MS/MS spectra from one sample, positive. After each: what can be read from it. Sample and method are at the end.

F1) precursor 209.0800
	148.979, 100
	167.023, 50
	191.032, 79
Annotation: Likely calcium adduct ion: CaC5H17N2O4+. This scan alone may not settle the call. Retention time: 28.3 min.

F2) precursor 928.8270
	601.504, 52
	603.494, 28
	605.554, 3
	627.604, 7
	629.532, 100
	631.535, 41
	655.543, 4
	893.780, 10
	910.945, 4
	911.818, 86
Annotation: Ion formula probably C59H110NO6+. Retention time: 28.1 min.

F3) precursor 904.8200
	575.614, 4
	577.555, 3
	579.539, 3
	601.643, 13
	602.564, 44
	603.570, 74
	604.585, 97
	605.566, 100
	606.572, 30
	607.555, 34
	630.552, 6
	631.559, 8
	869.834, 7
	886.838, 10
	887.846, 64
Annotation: Ion formula C57H108NO6+; adduct and structure open. The selected precursor is its M+2 isotope peak. Retention time: 28.2 min.

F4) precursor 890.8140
	577.532, 9
	589.620, 4
	591.559, 100
	603.551, 51
	617.570, 11 = C37H77O6+
	873.852, 13
Annotation: Ion formula probably C56H108NO6+. This scan alone may not settle the call. Retention time: 28.3 min.

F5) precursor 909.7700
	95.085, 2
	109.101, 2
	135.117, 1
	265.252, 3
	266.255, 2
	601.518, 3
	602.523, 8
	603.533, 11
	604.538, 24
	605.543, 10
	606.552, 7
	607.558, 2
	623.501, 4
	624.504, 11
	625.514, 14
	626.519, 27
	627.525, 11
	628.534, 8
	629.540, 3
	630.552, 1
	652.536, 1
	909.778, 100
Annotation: Fragments with one fitting formula: 109.101 C8H13+, 95.085 C7H11+. Retention time: 28.2 min.

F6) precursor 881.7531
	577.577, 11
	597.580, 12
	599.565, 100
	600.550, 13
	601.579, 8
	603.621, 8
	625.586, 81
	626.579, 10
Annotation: Ion formula C55H102NaO6+; adduct and structure open. This scan alone may not settle the call. Retention time: 28.2 min.

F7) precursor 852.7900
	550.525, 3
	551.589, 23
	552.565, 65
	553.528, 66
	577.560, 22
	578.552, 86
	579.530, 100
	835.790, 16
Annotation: Ion formula probably C53H104NO6+. The selected precursor is its M+2 isotope peak. Retention time: 28.2 min.

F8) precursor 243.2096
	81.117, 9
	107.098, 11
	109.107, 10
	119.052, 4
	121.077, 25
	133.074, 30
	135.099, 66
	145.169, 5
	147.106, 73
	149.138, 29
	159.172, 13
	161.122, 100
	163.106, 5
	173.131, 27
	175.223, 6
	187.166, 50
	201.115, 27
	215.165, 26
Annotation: Ion formula C18H27+; adduct and structure open. This scan alone may not settle the call. Much of the strong signal is not assigned to this ion. Retention time: 28.4 min.

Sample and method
Source: Homo sapiens
Instrument: LTQ Velos ETD
Sample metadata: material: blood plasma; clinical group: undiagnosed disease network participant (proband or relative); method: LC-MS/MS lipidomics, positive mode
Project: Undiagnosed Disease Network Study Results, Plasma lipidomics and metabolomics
